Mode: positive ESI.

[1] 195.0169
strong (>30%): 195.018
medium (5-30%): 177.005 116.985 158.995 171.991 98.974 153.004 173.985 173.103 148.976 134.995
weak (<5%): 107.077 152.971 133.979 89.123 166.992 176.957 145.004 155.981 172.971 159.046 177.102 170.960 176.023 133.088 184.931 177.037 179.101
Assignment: Reads as inorganic or metal-containing ion. This scan alone may not settle the call. Confidence 0.78. Observed at 18 s.

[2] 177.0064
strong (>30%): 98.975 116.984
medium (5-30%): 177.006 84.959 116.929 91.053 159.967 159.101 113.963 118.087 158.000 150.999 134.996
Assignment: Reads as inorganic or metal-containing ion. Confidence 0.80. Observed at 65 s.

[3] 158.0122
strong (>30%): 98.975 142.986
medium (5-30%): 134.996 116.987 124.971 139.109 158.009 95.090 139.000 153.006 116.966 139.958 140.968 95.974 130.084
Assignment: The ion is C2H8NO5S+. This ion alone may not settle the call. Observed at 78 s.

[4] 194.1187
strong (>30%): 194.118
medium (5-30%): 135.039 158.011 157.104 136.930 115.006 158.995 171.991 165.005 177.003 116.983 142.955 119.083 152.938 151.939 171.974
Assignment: Tentative composition C11H16NO2+. This scan alone may not settle the call. Observed at 103 s.

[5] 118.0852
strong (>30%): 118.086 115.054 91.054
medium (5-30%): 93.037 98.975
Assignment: Tentative composition C5H12NO2+. This scan alone may not settle the call. Observed at 118 s.

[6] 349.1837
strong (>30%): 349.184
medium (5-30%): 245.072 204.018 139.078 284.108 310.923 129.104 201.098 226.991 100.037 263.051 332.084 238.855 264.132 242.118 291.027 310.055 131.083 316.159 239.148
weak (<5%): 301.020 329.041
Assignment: Tentative composition C14H30NaO8+. This ion alone may not settle the call. Observed at 121 s.

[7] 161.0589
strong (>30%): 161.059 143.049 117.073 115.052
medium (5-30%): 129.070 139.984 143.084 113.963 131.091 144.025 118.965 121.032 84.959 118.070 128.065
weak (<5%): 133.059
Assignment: Ion C10H9O2+, likely [M+H]+ of C10H8O2; structure open. Observed at 132 s.

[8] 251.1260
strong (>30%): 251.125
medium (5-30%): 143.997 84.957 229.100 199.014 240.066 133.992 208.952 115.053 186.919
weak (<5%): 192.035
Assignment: The ion is C12H20NaO4+. This ion alone may not settle the call. Observed at 132 s.

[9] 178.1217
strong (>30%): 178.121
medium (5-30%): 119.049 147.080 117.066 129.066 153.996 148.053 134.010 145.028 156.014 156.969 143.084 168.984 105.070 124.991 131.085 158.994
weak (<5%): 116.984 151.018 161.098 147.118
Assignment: Tentative composition C11H16NO+. Observed at 132 s.

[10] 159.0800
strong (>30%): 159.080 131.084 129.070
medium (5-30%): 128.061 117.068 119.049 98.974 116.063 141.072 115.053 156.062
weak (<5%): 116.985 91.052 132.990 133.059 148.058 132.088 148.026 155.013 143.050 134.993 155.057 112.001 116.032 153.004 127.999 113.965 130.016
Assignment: The ion is C11H11O+. This scan alone may not settle the call. Confidence 0.98. Observed at 134 s.
Peak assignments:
  115.053: C9H7+ (loss of C2H4O)
  117.068: C9H9+ (loss of C2H2O)
  119.049: C8H7O+ (loss of C3H4)
  129.070: C10H9+ (loss of CH2O)
  143.050: C10H7O+ (loss of CH4)
  159.080: C11H11O+ (precursor)

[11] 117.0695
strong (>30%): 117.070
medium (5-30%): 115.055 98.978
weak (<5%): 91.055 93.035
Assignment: Tentative composition C9H9+. This scan alone may not settle the call. Observed at 134 s.

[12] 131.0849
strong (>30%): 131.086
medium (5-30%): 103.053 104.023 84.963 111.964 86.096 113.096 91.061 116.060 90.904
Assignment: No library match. No confident formula. Precursor loses C2H4 to 103.053. Observed at 136 s.

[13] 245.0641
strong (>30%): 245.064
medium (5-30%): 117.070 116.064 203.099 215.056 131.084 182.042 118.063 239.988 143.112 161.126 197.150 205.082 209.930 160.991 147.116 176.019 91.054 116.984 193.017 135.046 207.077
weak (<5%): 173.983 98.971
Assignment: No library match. No confident formula. Observed at 136 s.

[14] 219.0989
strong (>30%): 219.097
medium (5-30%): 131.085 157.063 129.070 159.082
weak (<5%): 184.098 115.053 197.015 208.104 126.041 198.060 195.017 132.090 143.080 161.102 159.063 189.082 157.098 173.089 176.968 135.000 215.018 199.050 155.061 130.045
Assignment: Tentative composition C11H16NaO3+. Observed at 138 s.

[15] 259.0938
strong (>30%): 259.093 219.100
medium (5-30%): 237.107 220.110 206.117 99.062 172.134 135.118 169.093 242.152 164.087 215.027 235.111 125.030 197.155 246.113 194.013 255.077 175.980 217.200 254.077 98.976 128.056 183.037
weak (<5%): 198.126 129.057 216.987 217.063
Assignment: Tentative composition C13H16NaO4+. Observed at 139 s.

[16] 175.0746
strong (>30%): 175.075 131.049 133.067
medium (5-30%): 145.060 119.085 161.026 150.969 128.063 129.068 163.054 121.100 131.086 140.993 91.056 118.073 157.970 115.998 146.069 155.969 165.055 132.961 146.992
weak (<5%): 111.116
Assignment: Tentative composition C11H11O2+. Observed at 148 s.

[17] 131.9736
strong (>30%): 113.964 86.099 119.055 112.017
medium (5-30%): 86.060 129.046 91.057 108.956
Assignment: Probably not a sample metabolite as such: iron adduct ion, FeC2H6NO2+. This scan alone may not settle the call. Confidence 0.91. Observed at 153 s.

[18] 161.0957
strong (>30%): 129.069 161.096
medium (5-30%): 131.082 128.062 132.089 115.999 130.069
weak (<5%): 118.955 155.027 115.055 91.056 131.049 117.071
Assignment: Tentative composition C11H13O+. This scan alone may not settle the call. Confidence 0.80. Observed at 158 s.
Possible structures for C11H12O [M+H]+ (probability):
  1-methoxy-7-methyl-1H-indene, COC1C=Cc2cccc(C)c21, p=8%
  1-methoxy-2,3-dihydronaphthalene, COC1=c2ccccc2=CCC1, p=5%
  none of these, p=87%
Peak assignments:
  129.069: C10H9+ (loss of CH4O)
  161.096: C11H13O+ (precursor)

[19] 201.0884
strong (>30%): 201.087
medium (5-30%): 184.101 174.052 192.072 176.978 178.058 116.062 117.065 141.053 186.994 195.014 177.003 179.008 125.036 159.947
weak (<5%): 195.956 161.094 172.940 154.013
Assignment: The ion is C11H14NaO2+. This ion alone may not settle the call. Observed at 159 s.

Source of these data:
Acquired on: maXis
This injection: run type: blank
Data set: CalTech murine model autism study
